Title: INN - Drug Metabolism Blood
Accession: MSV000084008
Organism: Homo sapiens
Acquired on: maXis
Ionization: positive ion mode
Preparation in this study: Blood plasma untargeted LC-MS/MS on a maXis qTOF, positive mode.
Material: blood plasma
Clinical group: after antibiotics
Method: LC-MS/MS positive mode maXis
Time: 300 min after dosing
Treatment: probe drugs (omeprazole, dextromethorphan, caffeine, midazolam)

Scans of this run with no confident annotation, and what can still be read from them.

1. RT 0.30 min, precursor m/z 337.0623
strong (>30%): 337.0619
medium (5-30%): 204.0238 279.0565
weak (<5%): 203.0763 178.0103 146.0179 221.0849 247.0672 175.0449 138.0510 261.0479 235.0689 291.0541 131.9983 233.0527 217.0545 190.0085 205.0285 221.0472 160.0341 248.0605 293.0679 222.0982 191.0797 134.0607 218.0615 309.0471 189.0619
Ranked ion formulas (unconfirmed): C13H13N4O5S+ (score 0.09, explains 100%). Mass differences fit CH2O2 to 291.0541.

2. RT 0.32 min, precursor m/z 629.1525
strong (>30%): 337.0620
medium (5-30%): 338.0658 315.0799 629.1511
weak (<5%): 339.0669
Ranked ion formulas (unconfirmed): C30H29O15+ (score 0.30, explains 100%).

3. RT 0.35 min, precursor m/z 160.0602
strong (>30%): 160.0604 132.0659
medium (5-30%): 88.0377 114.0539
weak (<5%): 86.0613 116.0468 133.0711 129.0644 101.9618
The ion is C6H10NO4+. A better scan would help confirm this.
Annotated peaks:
  m/z 86.0613 C4H8NO+ loss of C2H2O3
  m/z 88.0377 C3H6NO2+ loss of C3H4O2
  m/z 114.0539 C5H8NO2+ loss of CH2O2
  m/z 132.0659 C5H10NO3+ loss of CO
  m/z 160.0604 C6H10NO4+ precursor

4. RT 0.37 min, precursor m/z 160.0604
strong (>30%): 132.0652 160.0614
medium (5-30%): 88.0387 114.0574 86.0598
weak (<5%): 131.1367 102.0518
The ion is C6H10NO4+. A better scan would help confirm this.
Ranked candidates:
  2-(2-oxomorpholin-4-yl)acetic acid, O=C(O)CN1CCOC(=O)C1 as [M+H]+: 9%
  N-(2-hydroxyethyl)iminodiacetic acid, O=C(O)CN(CCO)CC(=O)O as [M+H-H2O]+: 6%
  none of these: 85%
Annotated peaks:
  m/z 86.0598 C4H8NO+ loss of C2H2O3
  m/z 88.0387 C3H6NO2+ loss of C3H4O2
  m/z 132.0652 C5H10NO3+ loss of CO
  m/z 160.0614 C6H10NO4+ precursor

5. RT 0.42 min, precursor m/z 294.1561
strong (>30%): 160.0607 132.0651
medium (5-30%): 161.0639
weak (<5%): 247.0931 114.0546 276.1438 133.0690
Likely formula C12H23NO7 ([M+H]+, ion C12H24NO7+). Class: Carboxylic acids and derivatives.
Annotated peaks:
  m/z 132.0651 C5H10NO3+
  m/z 160.0607 C6H10NO4+

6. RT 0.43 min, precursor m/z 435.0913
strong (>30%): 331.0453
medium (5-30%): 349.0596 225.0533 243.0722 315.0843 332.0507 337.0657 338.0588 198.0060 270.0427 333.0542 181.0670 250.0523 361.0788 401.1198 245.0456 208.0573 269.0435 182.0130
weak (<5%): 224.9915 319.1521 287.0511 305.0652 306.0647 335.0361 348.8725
Best ion formula, uncertain: C20H19O11+.
Annotated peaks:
  m/z 181.0670 C13H9O+
  m/z 225.0533 C14H9O3+
  m/z 245.0456 C13H9O5+
  m/z 269.0435 C15H9O5+
  m/z 315.0843 C17H15O6+
  m/z 331.0453 C16H11O8+
  m/z 349.0596 C16H13O9+ loss of C4H6O2

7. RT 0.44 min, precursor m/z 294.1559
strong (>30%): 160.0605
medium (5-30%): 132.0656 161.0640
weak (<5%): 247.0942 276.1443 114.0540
Likely formula C12H23NO7 ([M+H]+, ion C12H24NO7+). Class: Carboxylic acids and derivatives.
Annotated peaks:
  m/z 132.0656 C5H10NO3+
  m/z 160.0605 C6H10NO4+

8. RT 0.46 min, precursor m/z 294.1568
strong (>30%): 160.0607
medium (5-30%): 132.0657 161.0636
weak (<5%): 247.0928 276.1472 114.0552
Likely formula C12H23NO7 ([M+H]+, ion C12H24NO7+). Class: Carboxylic acids and derivatives.
Annotated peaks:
  m/z 132.0657 C5H10NO3+
  m/z 160.0607 C6H10NO4+

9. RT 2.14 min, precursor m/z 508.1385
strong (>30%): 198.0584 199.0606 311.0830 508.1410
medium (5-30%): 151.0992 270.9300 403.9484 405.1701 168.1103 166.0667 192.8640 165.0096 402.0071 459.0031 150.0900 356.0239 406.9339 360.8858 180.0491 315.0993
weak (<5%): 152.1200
Best ion formula, uncertain: C22H26N3O9S+.
Ranked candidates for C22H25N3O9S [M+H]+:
  COc1c(C)cnc(CS(=O)c2nc3ccc(OC4OC(C(=O)O)C(O)C(O)C4O)cc3[nH]2)c1C (in silico): 14%
  none of these: 86%
Annotated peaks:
  m/z 150.0900 C9H12NO+
  m/z 198.0584 C9H12NO2S+
  m/z 405.1701 C20H25N2O7+
  m/z 508.1410 C22H26N3O9S+ precursor

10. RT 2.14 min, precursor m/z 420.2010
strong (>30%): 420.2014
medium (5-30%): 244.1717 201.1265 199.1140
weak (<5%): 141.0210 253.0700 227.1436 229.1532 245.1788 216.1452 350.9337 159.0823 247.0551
Tentatively O=C(O)C1OC(Oc2ccc3c(c2)C24CCCCC2C(C3)NCC4)C(O)C(O)C1O or a related isomer (C22H29NO7, [M+H]+). Class: Morphinans.
Ranked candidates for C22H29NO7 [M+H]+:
  O=C(O)C1OC(Oc2ccc3c(c2)C24CCCCC2C(C3)NCC4)C(O)C(O)C1O: 64%
  O=C(O)C1OC(Oc2ccc3c(c2)C24CCNC(CC2)CC4CC3)C(O)C(O)C1O: 4%
  none of these: 32%
Annotated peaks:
  m/z 159.0823 C11H11O+
  m/z 199.1140 C14H15O+
  m/z 201.1265 C14H17O+
  m/z 227.1436 C16H19O+
  m/z 244.1717 C16H22NO+
  m/z 253.0700 C12H13O6+
  m/z 420.2014 C22H30NO7+ precursor

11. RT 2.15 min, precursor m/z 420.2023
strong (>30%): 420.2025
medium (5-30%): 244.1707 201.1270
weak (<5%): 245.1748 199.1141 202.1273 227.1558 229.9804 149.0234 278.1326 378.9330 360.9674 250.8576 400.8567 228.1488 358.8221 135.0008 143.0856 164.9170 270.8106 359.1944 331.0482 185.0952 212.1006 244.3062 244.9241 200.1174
Tentatively O=C(O)C1OC(Oc2ccc3c(c2)C24CCCCC2C(C3)NCC4)C(O)C(O)C1O or a related isomer (C22H29NO7, [M+H]+). Class: Morphinans.
Ranked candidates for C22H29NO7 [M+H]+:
  O=C(O)C1OC(Oc2ccc3c(c2)C24CCCCC2C(C3)NCC4)C(O)C(O)C1O: 64%
  O=C(O)C1OC(Oc2ccc3c(c2)C24CCNC(CC2)CC4CC3)C(O)C(O)C1O: 4%
  none of these: 32%
Annotated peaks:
  m/z 149.0234 C8H5O3+
  m/z 199.1141 C14H15O+
  m/z 201.1270 C14H17O+
  m/z 244.1707 C16H22NO+
  m/z 420.2025 C22H30NO7+ precursor

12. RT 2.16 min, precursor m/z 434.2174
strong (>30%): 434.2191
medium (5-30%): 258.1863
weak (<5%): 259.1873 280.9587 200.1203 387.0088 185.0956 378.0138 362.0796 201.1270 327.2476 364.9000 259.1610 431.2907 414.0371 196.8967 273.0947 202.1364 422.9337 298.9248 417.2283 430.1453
Best ion formula, uncertain: C23H32NO7+. A better scan would help confirm this.
Ranked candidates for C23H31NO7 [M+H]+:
  dextrorphan O-glucuronide, CN1CCC23CCCCC2C1Cc1ccc(OC2OC(C(=O)O)C(O)C(O)C2O)cc13: 24%
  CN1CCC23CCC1CC2CCc1ccc(OC2OC(C(=O)O)C(O)C(O)C2O)cc13: 3%
  none of these: 73%
Annotated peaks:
  m/z 185.0956 C13H13O+
  m/z 201.1270 C14H17O+
  m/z 258.1863 C17H24NO+
  m/z 434.2191 C23H32NO7+ precursor

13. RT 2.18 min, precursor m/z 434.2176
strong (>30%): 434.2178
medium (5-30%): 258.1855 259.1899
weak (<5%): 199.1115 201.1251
Tentatively dextrorphan O-glucuronide, CN1CCC23CCCCC2C1Cc1ccc(OC2OC(C(=O)O)C(O)C(O)C2O)cc13 or a related isomer (C23H31NO7, [M+H]+). Class: Morphinans.
Ranked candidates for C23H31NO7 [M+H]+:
  dextrorphan O-glucuronide, CN1CCC23CCCCC2C1Cc1ccc(OC2OC(C(=O)O)C(O)C(O)C2O)cc13: 68%
  C[N+]1(C2OC(C(=O)[O-])C(O)C(O)C2O)CCC23CCCCC2C1Cc1ccc(O)cc13 (in silico): 3%
  none of these: 29%
Annotated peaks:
  m/z 199.1115 C14H15O+
  m/z 201.1251 C14H17O+
  m/z 258.1855 C17H24NO+
  m/z 434.2178 C23H32NO7+ precursor

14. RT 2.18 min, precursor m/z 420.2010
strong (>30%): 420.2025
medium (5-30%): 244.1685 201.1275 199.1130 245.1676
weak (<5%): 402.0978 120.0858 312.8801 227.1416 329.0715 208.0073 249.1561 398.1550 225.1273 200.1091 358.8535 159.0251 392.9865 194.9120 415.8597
Tentatively O=C(O)C1OC(Oc2ccc3c(c2)C24CCCCC2C(C3)NCC4)C(O)C(O)C1O or a related isomer (C22H29NO7, [M+H]+). A better scan would help confirm this.
Ranked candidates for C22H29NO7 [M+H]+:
  O=C(O)C1OC(Oc2ccc3c(c2)C24CCCCC2C(C3)NCC4)C(O)C(O)C1O: 59%
  none of these: 41%
Annotated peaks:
  m/z 199.1130 C14H15O+
  m/z 200.1091 C13H14NO+
  m/z 201.1275 C14H17O+
  m/z 225.1273 C16H17O+
  m/z 227.1416 C16H19O+
  m/z 244.1685 C16H22NO+
  m/z 420.2025 C22H30NO7+ precursor

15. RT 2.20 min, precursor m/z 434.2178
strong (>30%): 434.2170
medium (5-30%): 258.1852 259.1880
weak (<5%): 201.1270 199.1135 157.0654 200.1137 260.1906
Tentatively dextrorphan O-glucuronide, CN1CCC23CCCCC2C1Cc1ccc(OC2OC(C(=O)O)C(O)C(O)C2O)cc13 or a related isomer (C23H31NO7, [M+H]+). Class: Morphinans.
Ranked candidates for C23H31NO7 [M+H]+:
  dextrorphan O-glucuronide, CN1CCC23CCCCC2C1Cc1ccc(OC2OC(C(=O)O)C(O)C(O)C2O)cc13: 68%
  C[N+]1(C2OC(C(=O)[O-])C(O)C(O)C2O)CCC23CCCCC2C1Cc1ccc(O)cc13 (in silico): 3%
  none of these: 29%
Annotated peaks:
  m/z 199.1135 C14H15O+
  m/z 201.1270 C14H17O+
  m/z 258.1852 C17H24NO+
  m/z 434.2170 C23H32NO7+ precursor

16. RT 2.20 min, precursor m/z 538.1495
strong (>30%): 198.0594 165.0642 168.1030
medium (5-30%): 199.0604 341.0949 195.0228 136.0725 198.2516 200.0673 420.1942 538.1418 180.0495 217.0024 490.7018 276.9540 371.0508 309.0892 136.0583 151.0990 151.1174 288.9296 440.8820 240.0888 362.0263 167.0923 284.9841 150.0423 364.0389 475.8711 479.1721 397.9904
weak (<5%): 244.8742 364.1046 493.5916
Best ion formula, uncertain: C23H28N3O10S+.
Annotated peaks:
  m/z 136.0725 C3H10N3O3+
  m/z 165.0642 C8H9N2O2+
  m/z 167.0923 C6H15O5+
  m/z 168.1030 C9H14NO2+
  m/z 200.0673 C7H10N3O4+
  m/z 217.0024 C4H9O8S+
  m/z 364.0389 C14H10N3O9+
  m/z 397.9904 C13H8N3O10S+
